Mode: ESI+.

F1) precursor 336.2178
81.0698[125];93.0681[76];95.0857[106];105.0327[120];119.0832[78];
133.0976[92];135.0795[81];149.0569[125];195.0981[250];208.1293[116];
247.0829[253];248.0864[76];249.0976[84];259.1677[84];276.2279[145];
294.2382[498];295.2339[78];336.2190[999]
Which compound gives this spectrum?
Ion formula probably C19H30NO4+. It comes off at 5.9 min.

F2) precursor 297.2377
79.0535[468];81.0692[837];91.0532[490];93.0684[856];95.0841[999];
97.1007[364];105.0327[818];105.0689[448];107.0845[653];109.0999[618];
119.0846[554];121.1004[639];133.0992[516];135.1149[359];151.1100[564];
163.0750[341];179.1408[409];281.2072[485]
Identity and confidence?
By mass alone: 97.1007 C7H13+. No confident formula. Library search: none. It comes off at 5.9 min.

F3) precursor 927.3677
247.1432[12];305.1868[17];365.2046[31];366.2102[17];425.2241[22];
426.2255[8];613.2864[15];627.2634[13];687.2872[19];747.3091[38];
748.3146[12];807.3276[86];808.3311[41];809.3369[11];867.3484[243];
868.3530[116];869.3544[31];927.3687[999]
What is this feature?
Losses from the precursor: C2H4O2 to 867.3484, C6H12O6 to 747.3091. No confident formula. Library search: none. It comes off at 5.9 min.

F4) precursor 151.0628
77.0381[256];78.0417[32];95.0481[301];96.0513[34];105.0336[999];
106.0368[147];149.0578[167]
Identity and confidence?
Ion C6H7N4O+, likely [M+H]+ of C6H6N4O; structure open. A better scan would help confirm this. It comes off at 6.0 min.

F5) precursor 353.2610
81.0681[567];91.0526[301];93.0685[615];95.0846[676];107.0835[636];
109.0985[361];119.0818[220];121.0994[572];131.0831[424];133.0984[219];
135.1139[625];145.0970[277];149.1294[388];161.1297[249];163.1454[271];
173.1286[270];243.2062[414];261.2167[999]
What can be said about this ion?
No confident formula. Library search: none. It comes off at 6.1 min.

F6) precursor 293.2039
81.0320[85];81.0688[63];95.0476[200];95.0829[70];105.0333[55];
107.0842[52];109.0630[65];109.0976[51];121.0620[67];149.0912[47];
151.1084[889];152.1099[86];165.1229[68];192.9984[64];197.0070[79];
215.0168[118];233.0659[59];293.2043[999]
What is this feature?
By mass alone: 165.1229 C6H17N2O3+, 149.0912 C5H13N2O3+. No confident formula. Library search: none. It comes off at 6.3 min.

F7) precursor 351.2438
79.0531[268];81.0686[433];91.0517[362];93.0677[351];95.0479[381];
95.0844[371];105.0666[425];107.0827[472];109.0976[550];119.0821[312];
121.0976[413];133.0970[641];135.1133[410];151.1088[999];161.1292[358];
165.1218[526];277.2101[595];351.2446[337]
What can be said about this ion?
No confident formula. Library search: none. It comes off at 6.3 min.

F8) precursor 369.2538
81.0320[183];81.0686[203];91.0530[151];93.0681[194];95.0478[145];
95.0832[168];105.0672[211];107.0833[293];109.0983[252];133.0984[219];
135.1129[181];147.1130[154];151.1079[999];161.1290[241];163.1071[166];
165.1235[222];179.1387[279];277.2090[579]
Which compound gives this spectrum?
By mass alone: 163.1071 C6H15N2O3+. No confident formula. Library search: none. It comes off at 6.4 min.

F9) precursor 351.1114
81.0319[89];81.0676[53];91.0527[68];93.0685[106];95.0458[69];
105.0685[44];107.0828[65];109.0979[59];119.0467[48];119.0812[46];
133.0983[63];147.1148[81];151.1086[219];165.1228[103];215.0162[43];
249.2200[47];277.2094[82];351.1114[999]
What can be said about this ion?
By mass alone: 165.1228 C6H17N2O3+. No confident formula. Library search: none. It comes off at 6.4 min.

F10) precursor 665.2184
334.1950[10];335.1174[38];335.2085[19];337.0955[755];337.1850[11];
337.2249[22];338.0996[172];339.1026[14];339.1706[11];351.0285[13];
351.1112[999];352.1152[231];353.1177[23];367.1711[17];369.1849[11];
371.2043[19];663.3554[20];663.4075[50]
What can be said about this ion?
Formula candidates: C42H33O8+ (90% of fragment height). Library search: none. It comes off at 6.4 min.

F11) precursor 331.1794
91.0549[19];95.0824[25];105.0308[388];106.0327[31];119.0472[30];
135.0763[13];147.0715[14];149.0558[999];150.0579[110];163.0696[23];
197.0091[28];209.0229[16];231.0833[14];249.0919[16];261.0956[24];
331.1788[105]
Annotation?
Formula candidates: C15H28N2O4P+ (76% of fragment height). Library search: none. It comes off at 6.4 min.

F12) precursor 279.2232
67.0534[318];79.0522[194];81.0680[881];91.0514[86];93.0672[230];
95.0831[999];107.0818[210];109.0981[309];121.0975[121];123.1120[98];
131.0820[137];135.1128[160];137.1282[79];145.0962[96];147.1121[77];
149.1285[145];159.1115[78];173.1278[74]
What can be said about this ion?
No confident formula. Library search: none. It comes off at 6.6 min.

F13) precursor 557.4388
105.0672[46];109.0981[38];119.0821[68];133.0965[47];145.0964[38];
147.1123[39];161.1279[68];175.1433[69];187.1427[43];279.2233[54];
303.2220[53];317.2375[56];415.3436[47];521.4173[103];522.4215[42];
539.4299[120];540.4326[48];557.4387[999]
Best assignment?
Losses from the precursor: H2O to 539.4299, 2 H2O to 521.4173. By mass alone: 147.1123 C6H15N2O2+, 145.0964 C6H13N2O2+, 133.0965 C5H13N2O2+. No confident formula. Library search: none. It comes off at 6.6 min.

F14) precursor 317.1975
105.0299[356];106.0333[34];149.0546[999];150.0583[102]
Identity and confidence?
Ion formula probably C16H29O6+. Possibly formed in the source. Much of the strong signal is not assigned to this ion. It comes off at 6.7 min.

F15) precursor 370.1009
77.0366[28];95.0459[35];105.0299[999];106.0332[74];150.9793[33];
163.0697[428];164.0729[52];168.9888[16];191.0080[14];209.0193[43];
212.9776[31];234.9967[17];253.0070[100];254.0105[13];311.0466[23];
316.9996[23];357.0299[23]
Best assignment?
Formula candidates: C16H18F2N3O3S+ (93% of fragment height). The first would be C16H17F2N3O3S as [M+H]+. If C16H18F2N3O3S+: main product ions: 253.0070 C10H6FN2O3S+, 105.0299 C2H5N2O3+. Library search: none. It comes off at 6.7 min.

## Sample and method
Organism or sample type: Homo sapiens
Instrument: maXis
Preparation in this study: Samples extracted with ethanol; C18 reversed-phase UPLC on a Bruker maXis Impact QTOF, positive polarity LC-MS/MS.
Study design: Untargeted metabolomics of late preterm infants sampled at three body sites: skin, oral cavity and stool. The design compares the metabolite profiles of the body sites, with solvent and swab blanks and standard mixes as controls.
Clinical group: healthy late preterm infant
Method: C18 RP-UPLC maXis Impact positive mode
Material: oral cavity swab
Repository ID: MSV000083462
